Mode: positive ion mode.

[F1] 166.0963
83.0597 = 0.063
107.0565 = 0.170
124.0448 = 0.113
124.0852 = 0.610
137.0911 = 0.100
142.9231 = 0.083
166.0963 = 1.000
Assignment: Tentative composition C8H12N3O+. This scan alone may not settle the call. Elutes at 753 s.

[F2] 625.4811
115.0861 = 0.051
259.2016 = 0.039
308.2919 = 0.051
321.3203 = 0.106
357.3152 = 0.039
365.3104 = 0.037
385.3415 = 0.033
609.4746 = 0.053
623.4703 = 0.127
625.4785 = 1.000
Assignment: Tentative composition C38H66NaO5+. This ion alone may not settle the call. Elutes at 755 s.

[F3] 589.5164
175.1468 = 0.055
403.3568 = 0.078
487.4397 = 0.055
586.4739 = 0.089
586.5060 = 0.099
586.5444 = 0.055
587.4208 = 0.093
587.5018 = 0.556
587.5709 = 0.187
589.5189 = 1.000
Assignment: Tentative composition C38H69O4+. Elutes at 756 s.

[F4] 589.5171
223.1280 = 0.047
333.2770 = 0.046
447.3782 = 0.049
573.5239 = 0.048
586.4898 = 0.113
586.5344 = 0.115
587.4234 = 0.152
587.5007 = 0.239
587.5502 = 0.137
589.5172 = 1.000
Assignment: Tentative composition C38H69O4+. Elutes at 757 s.

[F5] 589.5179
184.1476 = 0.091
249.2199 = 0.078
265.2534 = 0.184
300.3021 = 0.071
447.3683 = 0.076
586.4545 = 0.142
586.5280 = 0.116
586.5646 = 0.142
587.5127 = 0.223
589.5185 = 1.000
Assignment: Tentative composition C38H69O4+. This scan alone may not settle the call. Elutes at 759 s.

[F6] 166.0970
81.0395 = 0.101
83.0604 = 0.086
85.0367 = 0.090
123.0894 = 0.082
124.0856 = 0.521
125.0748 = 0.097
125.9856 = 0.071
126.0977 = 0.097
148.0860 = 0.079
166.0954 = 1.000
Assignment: Neutral losses: H2O to 148.0860, C2H2O to 124.0856. Low-mass fragments fit 83.0604 C4H7N2+. Formula: undetermined. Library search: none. Elutes at 760 s.

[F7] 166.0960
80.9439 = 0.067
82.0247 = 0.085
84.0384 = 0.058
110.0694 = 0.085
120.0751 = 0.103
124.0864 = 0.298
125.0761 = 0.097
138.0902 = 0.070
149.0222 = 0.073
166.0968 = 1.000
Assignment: Tentative composition C8H12N3O+. This scan alone may not settle the call. Elutes at 764 s.

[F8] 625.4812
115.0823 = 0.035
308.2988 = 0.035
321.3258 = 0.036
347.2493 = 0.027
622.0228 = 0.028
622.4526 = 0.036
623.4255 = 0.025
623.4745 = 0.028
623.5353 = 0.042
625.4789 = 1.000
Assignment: Tentative composition C38H66NaO5+. This ion alone may not settle the call. Elutes at 765 s.

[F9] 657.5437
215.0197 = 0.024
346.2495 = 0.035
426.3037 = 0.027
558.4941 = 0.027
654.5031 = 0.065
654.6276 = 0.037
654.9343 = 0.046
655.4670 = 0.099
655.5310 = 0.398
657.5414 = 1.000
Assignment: Tentative composition C40H74NaO5+. This scan alone may not settle the call. Elutes at 765 s.

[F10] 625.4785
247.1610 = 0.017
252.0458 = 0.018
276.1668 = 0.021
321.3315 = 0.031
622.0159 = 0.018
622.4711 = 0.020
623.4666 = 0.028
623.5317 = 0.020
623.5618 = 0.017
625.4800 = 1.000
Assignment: Tentative composition C38H66NaO5+. This ion alone may not settle the call. Elutes at 766 s.

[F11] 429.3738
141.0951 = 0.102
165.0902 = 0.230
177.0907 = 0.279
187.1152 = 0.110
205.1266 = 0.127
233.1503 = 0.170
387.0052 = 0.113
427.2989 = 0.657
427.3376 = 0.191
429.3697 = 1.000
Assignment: The ion is C29H49O2+. This scan alone may not settle the call. Elutes at 766 s.

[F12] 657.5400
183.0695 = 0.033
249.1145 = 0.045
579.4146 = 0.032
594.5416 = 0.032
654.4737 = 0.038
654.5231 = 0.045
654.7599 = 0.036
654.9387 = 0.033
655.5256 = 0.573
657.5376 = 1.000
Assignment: Tentative composition C40H74NaO5+. This scan alone may not settle the call. Elutes at 767 s.

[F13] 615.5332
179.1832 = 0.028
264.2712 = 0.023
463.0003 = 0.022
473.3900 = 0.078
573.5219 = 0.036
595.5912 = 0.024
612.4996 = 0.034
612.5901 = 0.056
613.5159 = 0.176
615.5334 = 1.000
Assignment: Tentative composition C40H71O4+. This scan alone may not settle the call. Elutes at 768 s.

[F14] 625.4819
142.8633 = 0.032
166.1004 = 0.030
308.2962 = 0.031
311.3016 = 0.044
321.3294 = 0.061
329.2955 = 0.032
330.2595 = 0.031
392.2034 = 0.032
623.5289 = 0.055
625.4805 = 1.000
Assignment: Tentative composition C38H66NaO5+. This ion alone may not settle the call. Elutes at 768 s.

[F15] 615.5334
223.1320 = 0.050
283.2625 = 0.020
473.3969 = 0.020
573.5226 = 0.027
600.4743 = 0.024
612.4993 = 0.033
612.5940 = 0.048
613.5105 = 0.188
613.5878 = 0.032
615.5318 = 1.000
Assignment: Tentative composition C40H71O4+. This scan alone may not settle the call. Elutes at 769 s.

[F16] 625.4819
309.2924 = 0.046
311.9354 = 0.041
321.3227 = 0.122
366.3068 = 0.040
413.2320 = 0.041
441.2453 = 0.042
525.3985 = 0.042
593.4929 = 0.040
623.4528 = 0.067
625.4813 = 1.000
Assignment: Tentative composition C38H66NaO5+. This ion alone may not settle the call. Elutes at 770 s.

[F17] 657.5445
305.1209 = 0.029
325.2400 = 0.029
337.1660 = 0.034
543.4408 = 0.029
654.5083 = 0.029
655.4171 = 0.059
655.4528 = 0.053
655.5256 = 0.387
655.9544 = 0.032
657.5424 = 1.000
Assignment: Tentative composition C40H74NaO5+. This scan alone may not settle the call. Elutes at 771 s.

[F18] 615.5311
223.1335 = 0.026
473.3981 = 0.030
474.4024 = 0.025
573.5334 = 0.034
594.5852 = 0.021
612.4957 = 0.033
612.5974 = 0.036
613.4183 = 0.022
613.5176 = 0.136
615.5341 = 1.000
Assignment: Tentative composition C40H71O4+. This scan alone may not settle the call. Elutes at 772 s.

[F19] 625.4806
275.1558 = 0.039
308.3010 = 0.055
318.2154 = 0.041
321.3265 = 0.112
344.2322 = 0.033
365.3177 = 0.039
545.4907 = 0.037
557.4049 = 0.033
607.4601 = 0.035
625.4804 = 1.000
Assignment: Tentative composition C38H66NaO5+. This ion alone may not settle the call. Elutes at 772 s.

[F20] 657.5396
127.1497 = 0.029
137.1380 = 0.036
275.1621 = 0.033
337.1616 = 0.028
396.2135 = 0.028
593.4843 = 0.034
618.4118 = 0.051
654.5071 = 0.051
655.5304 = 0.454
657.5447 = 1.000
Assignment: Tentative composition C40H74NaO5+. This scan alone may not settle the call. Elutes at 772 s.

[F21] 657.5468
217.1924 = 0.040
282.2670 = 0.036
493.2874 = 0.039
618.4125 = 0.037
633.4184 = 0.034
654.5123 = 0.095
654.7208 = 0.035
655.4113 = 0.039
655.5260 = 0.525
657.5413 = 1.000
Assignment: Tentative composition C40H74NaO5+. This scan alone may not settle the call. Elutes at 773 s.

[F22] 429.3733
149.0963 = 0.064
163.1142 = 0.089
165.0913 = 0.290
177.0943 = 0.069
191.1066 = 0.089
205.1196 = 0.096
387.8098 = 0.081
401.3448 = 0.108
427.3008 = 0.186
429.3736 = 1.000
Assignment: Tentative composition C29H49O2+. Elutes at 775 s.

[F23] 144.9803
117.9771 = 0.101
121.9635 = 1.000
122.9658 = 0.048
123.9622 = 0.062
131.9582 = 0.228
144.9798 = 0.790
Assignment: Likely inorganic or metal-containing ion. (p = 0.80). Elutes at 776 s.

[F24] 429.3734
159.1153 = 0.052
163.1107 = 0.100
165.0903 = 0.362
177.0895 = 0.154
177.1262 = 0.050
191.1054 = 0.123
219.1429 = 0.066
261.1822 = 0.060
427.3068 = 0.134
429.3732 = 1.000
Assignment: The ion is C29H49O2+. This scan alone may not settle the call. (p = 0.97). Elutes at 777 s.
Annotated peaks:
429.3732 = precursor
191.1054 = C12H15O2+
177.1262 = C12H17O+
165.0903 = C10H13O2+
163.1107 = C11H15O+

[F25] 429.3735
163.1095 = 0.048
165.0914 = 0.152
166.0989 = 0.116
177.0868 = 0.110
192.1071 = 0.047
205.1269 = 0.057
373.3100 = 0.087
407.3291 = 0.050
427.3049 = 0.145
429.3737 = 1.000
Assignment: Tentative composition C29H49O2+. Elutes at 778 s.

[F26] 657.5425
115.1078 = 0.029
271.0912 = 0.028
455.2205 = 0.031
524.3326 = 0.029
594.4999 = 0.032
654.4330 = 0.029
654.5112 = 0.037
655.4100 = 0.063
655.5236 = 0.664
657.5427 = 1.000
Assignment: Tentative composition C40H74NaO5+. This scan alone may not settle the call. Elutes at 778 s.

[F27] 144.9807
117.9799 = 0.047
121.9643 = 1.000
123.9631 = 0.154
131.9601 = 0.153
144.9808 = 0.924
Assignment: Likely inorganic or metal-containing ion. (p = 0.80). Elutes at 779 s.

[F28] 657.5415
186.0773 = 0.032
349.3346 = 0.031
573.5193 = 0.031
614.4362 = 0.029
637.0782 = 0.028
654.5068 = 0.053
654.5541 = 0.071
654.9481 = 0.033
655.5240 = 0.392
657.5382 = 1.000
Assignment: Tentative composition C40H74NaO5+. This scan alone may not settle the call. Elutes at 780 s.

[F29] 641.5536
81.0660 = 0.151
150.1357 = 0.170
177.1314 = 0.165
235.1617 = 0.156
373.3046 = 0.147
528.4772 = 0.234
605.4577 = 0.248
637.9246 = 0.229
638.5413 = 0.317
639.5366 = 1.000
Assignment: Formula: undetermined. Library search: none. Elutes at 781 s.

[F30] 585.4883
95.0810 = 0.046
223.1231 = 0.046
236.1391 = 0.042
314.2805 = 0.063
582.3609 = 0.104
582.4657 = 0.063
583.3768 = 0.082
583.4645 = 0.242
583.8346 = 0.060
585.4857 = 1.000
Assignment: Tentative composition C38H65O4+. This scan alone may not settle the call. Elutes at 783 s.

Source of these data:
Source: Mus musculus
Instrument: maXis
Study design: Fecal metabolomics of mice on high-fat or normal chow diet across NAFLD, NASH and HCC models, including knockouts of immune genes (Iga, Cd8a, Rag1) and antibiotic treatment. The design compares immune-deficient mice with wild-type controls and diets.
Material: feces
Treatment: high-fat diet
Genotype: Iga knockout
Extract: ethanol-water (9:1)
Method: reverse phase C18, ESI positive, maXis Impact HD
Time: 11 months
Health: NASH, HCC, no IgA
Strain: C57Bl/6
Antibiotics: none
Study: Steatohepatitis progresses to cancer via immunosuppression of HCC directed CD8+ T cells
